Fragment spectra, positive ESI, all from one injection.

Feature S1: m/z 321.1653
289.1398 (100, C12H21N2O6+), 271.1294 (81, C12H19N2O5+), 235.1082 (80, C12H15N2O3+), 194.0814 (71, C10H12NO3+), 253.1189 (68, C12H17N2O4+), 193.0979 (59, C10H13N2O2+), 303.1610 (43), 134.0602 (41, C8H8NO+), 138.0551 (40, C7H8NO2+), 303.0974 (38), 152.0708 (37, C8H10NO2+), 135.0442 (34, C8H7O2+), 275.1024 (31), 126.0551 (30, C6H8NO2+), 168.0659 (30, C8H10NO3+), 146.0815 (30, C6H12NO3+), 177.0668 (28), 111.0442 (28, C6H7O2+)
-> Ion C13H25N2O7+, likely [M+H]+ of C13H24N2O7; structure open. Estimated probability 0.88. Elutes at 1.2 min.

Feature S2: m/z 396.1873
138.0552 (100, C7H8NO2+), 126.0551 (50, C6H8NO2+), 168.0657 (43, C8H10NO3+), 170.0815 (27, C8H12NO3+), 218.1024 (26, C9H16NO5+), 186.0767 (20, C8H12NO4+), 200.0916 (17, C9H14NO4+), 111.0442 (17, C6H7O2+), 378.1252 (17), 84.0447 (16, C4H6NO+), 98.0601 (15, C5H8NO+), 379.1107 (14), 144.0662 (14, C6H10NO3+), 128.0707 (12, C6H10NO2+), 158.0814 (11, C7H12NO3+), 188.0922 (11, C8H14NO4+), 85.0286 (10, C4H5O2+), 83.0494 (10, C5H7O+)
-> [M+H]+ of C16H29NO10; a weak lead is COC1OC(C)C(OC2OC(CO)C(O)C(OC)C2NC(C)=O)C(O)C1O or something close to it. Estimated probability 0.51. Elutes at 1.2 min.

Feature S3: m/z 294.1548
262.1287 (100, C11H20NO6+), 221.1174 (40), 244.1183 (39, C11H18NO5+), 100.1121 (24, C6H14N+), 111.0441 (21, C6H7O2+), 144.0655 (21, C6H10NO3+), 203.1066 (19), 196.0606 (19, C9H10NO4+), 83.0493 (18, C5H7O+), 134.0603 (18, C8H8NO+), 128.0707 (16, C6H10NO2+), 124.0756 (15, C7H10NO+), 168.1022 (13, C9H14NO2+), 85.0285 (13, C4H5O2+), 126.0553 (13, C6H8NO2+), 212.0924 (13, C10H14NO4+), 226.1071 (13, C11H16NO4+), 161.0966 (12, C11H13O+)
-> Ion C12H24NO7+, likely [M+H]+ of C12H23NO7; structure open. Estimated probability 0.76. Elutes at 1.3 min.

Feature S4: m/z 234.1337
99.0441 (100, C5H7O2+), 111.0442 (63, C6H7O2+), 83.0493 (58, C5H7O+), 125.0598 (54, C7H9O2+), 202.1074 (52, C9H16NO4+), 142.0863 (40, C7H12NO2+), 184.0968 (29, C9H14NO3+), 143.0705 (28, C7H11O3+), 124.0757 (27, C7H10NO+), 110.0601 (25, C6H8NO+), 100.0758 (24, C5H10NO+), 152.0707 (20, C8H10NO2+), 128.0707 (19, C6H10NO2+), 97.0648 (18, C6H9O+), 88.0758 (15, C4H10NO+), 167.0703 (15, C9H11O3+), 170.0817 (13, C8H12NO3+), 166.0861 (13, C9H12NO2+)
-> [M+H]+ of C10H19NO5; a weak lead is N-(4-hydroxy-2,5-dimethoxy-6-methyloxan-3-yl)acetamide, COC1OC(C)C(OC)C(O)C1NC(C)=O or something close to it. Estimated probability 0.51. Elutes at 1.4 min.

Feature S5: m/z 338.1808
160.0970 (100, C7H14NO3+), 306.1554 (49, C13H24NO7+), 118.0863 (34, C5H12NO2+), 98.0600 (22, C5H8NO+), 146.0813 (21, C6H12NO3+), 130.0863 (19, C6H12NO2+), 321.1083 (18), 84.0445 (17, C4H6NO+), 320.1190 (17), 142.0863 (14, C7H12NO2+), 144.1020 (13, C7H14NO2+), 87.0442 (10, C4H7O2+), 100.0756 (10, C5H10NO+), 102.0547 (10, C4H8NO2+), 88.0759 (9, C4H10NO+), 174.1117 (9, C8H16NO3+), 86.0602 (8, C4H8NO+), 112.0760 (8, C6H10NO+)
-> Ion C14H28NO8+, likely [M+H]+ of C14H27NO8; structure open. Estimated probability 0.89. Elutes at 1.5 min.

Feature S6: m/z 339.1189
339.1182 (100, C15H19N2O7+ precursor), 321.1074 (80, C15H17N2O6+), 321.1448 (59), 293.1116 (35), 303.0954 (25), 275.0993 (22, C11H17NO7+•), 303.1323 (20), 307.1604 (19), 322.1334 (18), 322.0926 (18, C15H16NO7+), 146.0815 (17, C6H12NO3+), 279.0974 (16, C13H15N2O5+), 147.0847 (14), 232.0967 (14, C13H14NO3+), 187.0748 (14, C12H11O2+), 276.0872 (13, C14H14NO5+), 204.1017 (12, C12H14NO2+), 130.0865 (11, C6H12NO2+)
-> Ion C15H19N2O7+, likely [M+H]+ of C15H18N2O7; structure open. Estimated probability 0.84. Elutes at 2.3 min.

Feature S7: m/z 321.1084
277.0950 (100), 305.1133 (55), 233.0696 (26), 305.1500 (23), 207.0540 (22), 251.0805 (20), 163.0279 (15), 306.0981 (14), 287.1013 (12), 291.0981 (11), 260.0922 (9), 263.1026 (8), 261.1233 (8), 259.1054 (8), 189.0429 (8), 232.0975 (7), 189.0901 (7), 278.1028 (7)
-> Ion formula C15H17N2O6+; adduct and structure open. This ion alone may not settle the call. Elutes at 2.4 min.

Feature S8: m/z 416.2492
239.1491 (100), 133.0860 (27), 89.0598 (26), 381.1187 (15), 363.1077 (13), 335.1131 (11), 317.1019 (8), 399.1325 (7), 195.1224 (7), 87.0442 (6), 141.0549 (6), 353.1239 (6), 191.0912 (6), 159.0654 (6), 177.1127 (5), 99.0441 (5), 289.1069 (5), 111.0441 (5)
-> Fragments with one fitting formula: 159.0654 C7H11O4+, 141.0549 C7H9O3+, 133.0860 C6H13O3+, 99.0441 C5H7O2+, 89.0598 C4H9O2+, 87.0442 C4H7O2+. Tentative formulas, best first: C17H38NO10+ 0.17. Elutes at 2.7 min.

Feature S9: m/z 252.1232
103.0390 (100, C4H7O3+), 235.1179 (74), 234.1127 (65, C13H16NO3+), 252.1238 (63, C13H18NO4+ precursor), 216.1024 (62, C13H14NO2+), 87.0442 (57, C4H7O2+), 207.1230 (53), 133.0860 (51, C6H13O3+), 89.0598 (48, C4H9O2+), 131.0704 (40, C6H11O3+), 121.0860 (39, C5H13O3+), 220.0969 (27, C12H14NO3+), 147.0653 (17, C6H11O4+), 216.1217 (11), 234.0775 (11), 103.0754 (10, C5H11O2+), 193.0856 (10, C11H13O3+), 234.1483 (9)
-> Ion C13H18NO4+, likely [M+H]+ of C13H17NO4; structure open. Estimated probability 0.83. Elutes at 3.1 min.
Ranked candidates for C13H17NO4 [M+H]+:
10% Cladosporiumin K, CC(C)=C1NC(=O)C2=C1OC(CC(C)O)CC2=O
90% none of these

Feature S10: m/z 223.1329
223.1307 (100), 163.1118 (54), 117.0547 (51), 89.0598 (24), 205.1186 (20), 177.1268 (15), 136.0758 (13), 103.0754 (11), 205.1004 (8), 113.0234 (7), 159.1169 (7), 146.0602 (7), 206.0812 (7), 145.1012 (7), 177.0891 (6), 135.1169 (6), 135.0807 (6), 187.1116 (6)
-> Losses from the precursor: 2 H2O to 187.1116, CH2O2 to 177.1268, C2H4O2 to 163.1118, CH2O2 + H2O to 159.1169. Tentative formulas, best first: C13H19O3+ 0.88. If C13H19O3+: fragments: 187.1116 C13H15O+, 177.1268 C12H17O+, 163.1118 C11H15O+, 159.1169 C12H15+, 145.1012 C11H13+, 135.1169 C10H15+, 135.0807 C9H11O+, 117.0547 C5H9O3+, 113.0234 C5H5O3+, 103.0754 C5H11O2+. Elutes at 3.3 min.

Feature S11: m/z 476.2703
89.0598 (100, C4H9O2+), 327.2017 (86, C14H31O8+), 133.0860 (83, C6H13O3+), 177.1124 (22, C8H17O4+), 150.1279 (19, C10H16N+), 283.1756 (10, C12H27O7+), 239.1491 (5, C10H23O6+), 91.0543 (4, C7H7+), 221.1387 (4), 119.0856 (4), 87.0443 (3), 107.0704 (2), 458.1421 (2)
-> Ion C19H42NO12+, likely [M+NH4]+ of C19H38O12; structure open. Estimated probability 0.79. Elutes at 3.4 min.
Ranked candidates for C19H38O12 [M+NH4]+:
14% OCCOCCOCCOCCOCCOCCOCCOC1OCC(O)C(O)C1O (in silico)
3% OCCOCCOCCOCCOCCOCCOCCOC1OC(CO)C(O)C1O (in silico)
83% none of these

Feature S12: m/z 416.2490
239.1492 (100, C10H23O6+), 89.0598 (65, C4H9O2+), 133.0860 (54, C6H13O3+), 117.0547 (28, C5H9O3+), 267.1442 (17, C11H23O7+), 177.1122 (10, C8H17O4+), 99.0442 (9, C5H7O2+), 381.1162 (7), 87.0442 (5, C4H7O2+), 151.0965 (5, C6H15O4+), 335.1127 (4), 103.0391 (4, C4H7O3+), 195.1229 (4), 85.0286 (3), 353.1238 (3), 363.1074 (3), 399.1240 (3), 161.0811 (3)
-> Tentative composition C17H38NO10+. This ion alone may not settle the call. Estimated probability 0.60. Elutes at 3.5 min.

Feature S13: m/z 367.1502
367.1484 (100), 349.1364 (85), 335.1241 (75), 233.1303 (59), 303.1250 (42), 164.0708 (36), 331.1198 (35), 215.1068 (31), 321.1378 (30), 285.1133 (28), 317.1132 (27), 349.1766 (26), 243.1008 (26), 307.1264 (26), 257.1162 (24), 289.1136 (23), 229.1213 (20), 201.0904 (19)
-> Tentative composition C17H23N2O7+. Elutes at 3.9 min.

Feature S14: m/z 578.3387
89.0598 (100, C4H9O2+), 133.0860 (75, C6H13O3+), 415.2542 (47, C18H39O10+), 177.1123 (24, C8H17O4+), 87.0442 (6, C4H7O2+), 117.0547 (5, C5H9O3+), 221.1388 (4, C10H21O5+), 371.2282 (4, C16H35O9+), 327.2018 (3), 283.1756 (3), 85.0286 (3), 75.0443 (3), 131.0705 (2), 239.1492 (2), 107.0703 (2)
-> Tentative composition C24H52NO14+. Estimated probability 0.85. Elutes at 4.0 min.

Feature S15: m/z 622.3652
89.0599 (100, C4H9O2+), 133.0861 (75, C6H13O3+), 459.2806 (32, C20H43O11+), 177.1124 (24, C8H17O4+), 87.0443 (11, C4H7O2+), 117.0547 (6, C5H9O3+), 221.1389 (5, C10H21O5+), 415.2545 (5, C18H39O10+), 131.0707 (4), 212.1185 (3), 252.1234 (3), 239.1488 (3), 107.0703 (3), 327.2019 (3), 283.1756 (2), 175.0969 (2)
-> Ion C26H56NO15+, likely [M+NH4]+ of C26H52O15; structure open. Estimated probability 0.73. Elutes at 4.2 min.
Ranked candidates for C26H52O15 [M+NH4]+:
10% CC1OC(OCCOCCOCCOCCOCCOCCOCCOCCOCCOCCO)C(O)C(O)C1O (in silico)
3% OCCOCCOCCOCCOCCOCCOCCOCCOCCOCCOC1CC(O)C(O)C(CO)O1 (in silico)
87% none of these

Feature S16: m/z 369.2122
87.0442 (100, C4H7O2+), 89.0598 (13, C4H9O2+), 369.2069 (12), 351.1485 (11), 305.1395 (9), 133.0860 (8, C6H13O3+), 203.0377 (8), 333.1346 (8), 287.1284 (7), 85.0286 (6, C4H5O2+), 185.0271 (6), 117.0548 (6, C5H9O3+), 245.1176 (5), 259.1336 (5), 231.1014 (5), 273.1131 (5), 337.1396 (5), 199.1117 (4, C14H15O+)
-> Tentative composition C16H33O9+. Estimated probability 0.54. Elutes at 4.3 min.

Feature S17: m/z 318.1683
89.0598 (100, C4H9O2+), 107.0259 (100, C4H8ClO+), 301.1417 (78, C12H26ClO6+), 133.0860 (60, C6H13O3+), 151.0522 (58, C6H12ClO2+), 195.0786 (40), 177.1124 (13), 137.0709 (13), 283.1170 (9), 300.1964 (6), 237.1125 (6), 255.1230 (5), 265.1078 (5), 223.0964 (5), 93.0699 (5, C7H9+), 300.1270 (5), 81.0700 (5, C6H9+), 205.0862 (5)
-> Tentatively OCCOCCOCCOCCOCCOCCCl (C12H25ClO6, [M+NH4]+). Estimated probability 0.55. Elutes at 4.5 min.
Ranked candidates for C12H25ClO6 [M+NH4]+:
55% OCCOCCOCCOCCOCCOCCCl
45% none of these

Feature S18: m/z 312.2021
117.0547 (100, C5H9O3+), 117.0911 (31, C6H13O2+), 103.0754 (16, C5H11O2+), 147.1017 (11, C7H15O3+), 161.1174 (8, C8H17O3+), 161.0812 (6, C7H13O4+), 294.1417 (6), 89.0598 (5, C4H9O2+), 280.1251 (5), 131.0703 (5, C6H11O3+), 295.1782 (4), 295.1251 (3), 180.1747 (3), 277.1137 (3), 234.1178 (3), 262.1136 (2), 252.1286 (2), 249.1165 (2)
-> [M+NH4]+ of C13H26O7; a weak lead is CCOC(=O)COCCOCCOCCOCCOC or something close to it. Estimated probability 0.50. Elutes at 5.0 min.
Ranked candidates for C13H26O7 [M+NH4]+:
23% CCOCCOCCOCCOCCOCC(=O)OC
6% CCOC(=O)COCCOCCOCCOCCOC
71% none of these

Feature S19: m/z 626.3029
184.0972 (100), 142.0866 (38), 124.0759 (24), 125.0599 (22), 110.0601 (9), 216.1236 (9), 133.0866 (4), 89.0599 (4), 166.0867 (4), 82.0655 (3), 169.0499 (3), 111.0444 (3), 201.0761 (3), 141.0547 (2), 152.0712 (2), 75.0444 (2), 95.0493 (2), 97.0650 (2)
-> Tentative formulas, best first: C27H48NO15+ 0.88. If C27H48NO15+: main product ions: 216.1236 C10H18NO4+, 184.0972 C9H14NO3+, 133.0866 C6H13O3+, 125.0599 C7H9O2+. Elutes at 5.1 min.

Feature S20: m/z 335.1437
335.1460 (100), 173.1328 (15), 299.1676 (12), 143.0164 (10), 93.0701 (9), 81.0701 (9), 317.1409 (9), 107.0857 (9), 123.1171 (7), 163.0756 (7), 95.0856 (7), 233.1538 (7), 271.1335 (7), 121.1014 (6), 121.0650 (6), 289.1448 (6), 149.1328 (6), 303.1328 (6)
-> Losses from the precursor: HCl to 299.1676. Fragments with one fitting formula: 173.1328 C13H17+, 149.1328 C11H17+, 123.1171 C9H15+, 121.1014 C9H13+, 121.0650 C8H9O+, 107.0857 C8H11+, 95.0856 C7H11+, 93.0701 C7H9+, 81.0701 C6H9+. Elutes at 5.1 min.

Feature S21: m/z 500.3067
201.1122 (100, C10H17O4+), 245.1385 (16, C12H21O5+), 289.1651 (14), 89.0598 (12, C4H9O2+), 133.0860 (7, C6H13O3+), 465.2688 (7, C22H41O10+), 83.0857 (6, C6H11+), 333.1915 (6), 183.1019 (6, C10H15O3+), 99.0441 (4), 111.0806 (4), 465.1719 (3), 377.2169 (3), 139.0756 (3), 95.0856 (2), 175.0969 (2), 157.0862 (2), 93.0701 (2)
-> Ion C22H46NO11+, likely [M+NH4]+ of C22H42O11; structure open. Estimated probability 0.85. Elutes at 6.1 min.

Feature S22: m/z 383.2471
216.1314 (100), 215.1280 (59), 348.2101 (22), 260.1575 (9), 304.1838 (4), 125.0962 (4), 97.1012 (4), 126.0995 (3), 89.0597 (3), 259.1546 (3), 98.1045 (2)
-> Tentative composition C17H36NO8+. What was isolated is the M+1 isotope of that ion. Elutes at 6.2 min.

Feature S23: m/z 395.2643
184.1415 (100), 183.1381 (75, C11H19O2+), 89.0598 (46, C4H9O2+), 139.1118 (41, C9H15O+), 140.1152 (37), 121.1013 (24, C9H13+), 122.1047 (19), 133.0860 (19, C6H13O3+), 361.1647 (18), 202.1521 (17), 93.0700 (16, C7H9+), 81.0701 (16, C6H9+), 379.1773 (14), 201.1483 (13, C11H21O3+), 97.0649 (12, C6H9O+), 90.0632 (12), 246.1784 (11), 315.1593 (11)
-> Ion C19H39O8+, likely [M+H]+ of C19H38O8; structure open. A better scan would help confirm this. Estimated probability 0.91. Elutes at 6.7 min.
Ranked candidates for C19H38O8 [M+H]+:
12% O=C(CCCCCCCCO)OCCOCCOCCOCCOCCO (in silico)
88% none of these

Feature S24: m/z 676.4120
201.1123 (100, C10H17O4+), 201.1485 (44, C11H21O3+), 89.0598 (39, C4H9O2+), 133.0860 (27, C6H13O3+), 169.0861 (20, C9H13O3+), 183.1382 (18, C11H19O2+), 87.0442 (10, C4H7O2+), 177.1124 (6, C8H17O4+), 143.0703 (6, C7H11O3+), 117.0546 (4, C5H9O3+), 187.0971 (4, C9H15O4+), 125.0600 (4), 111.0806 (4), 139.1117 (4), 215.1283 (4), 131.0702 (3), 93.0699 (3), 275.1490 (3)
-> Ion C30H62NO15+, likely [M+NH4]+ of C30H58O15; structure open. A better scan would help confirm this. Estimated probability 0.90. Elutes at 7.0 min.
Ranked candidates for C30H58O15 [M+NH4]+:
10% COC(=O)CCCCCC(=O)OCCOCCOCCOCCOCCOCCOCCOCCOCCOCCOCCO (in silico)
3% O=C(O)CCCCCCC(=O)OCCOCCOCCOCCOCCOCCOCCOCCOCCOCCOCCO (in silico)
87% none of these

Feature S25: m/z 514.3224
215.1282 (100, C11H19O4+), 89.0598 (16, C4H9O2+), 215.1609 (13), 133.0861 (9, C6H13O3+), 201.1123 (6, C10H17O4+), 111.0806 (6, C7H11O+), 83.0857 (5, C6H11+), 183.1018 (5, C10H15O3+), 117.0549 (4, C5H9O3+), 183.1378 (4, C11H19O2+), 139.1116 (4), 351.1565 (4), 245.1383 (4), 93.0700 (4), 95.0491 (3), 99.0444 (3), 121.1010 (3), 87.0441 (3)
-> Tentative composition C23H48NO11+. Estimated probability 0.55. Elutes at 7.3 min.

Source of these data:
Source given for the study: environmental samples
Mass spectrometer: Q Exactive
Preparation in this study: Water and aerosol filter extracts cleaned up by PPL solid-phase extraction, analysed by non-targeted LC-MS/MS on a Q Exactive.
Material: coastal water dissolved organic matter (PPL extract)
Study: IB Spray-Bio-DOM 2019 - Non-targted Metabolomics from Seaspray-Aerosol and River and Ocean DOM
